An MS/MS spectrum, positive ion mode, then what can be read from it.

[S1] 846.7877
523.5071	12	C34H67O3+
551.5334	13
563.5009	35	C36H67O4+
573.5012	8
573.5217	13	C38H69O3+
575.5010	31	C37H67O4+
575.5250	14	C37H69NO3+•
577.5541	29	C38H73O3+
589.5130	12
661.5890	10
661.6133	15	C43H81O4+
829.7623	14	C54H101O5+ loss of NH3
829.8292	8
846.7871	100	C54H104NO5+ precursor
Best ion formula, uncertain: C54H104NO5+. Confidence 0.78. Elutes at 640 s.

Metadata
Sample origin: Homo sapiens
Material: cultured cells
Strain: GSC 8-11
Genotype: ACADM knockdown (shACADM6)
Data set: Metabolomics Workbench ST000819 - GNPS - Looking for changes in lipid levels with knock out of ACADM (shACADM) (part II)
MassIVE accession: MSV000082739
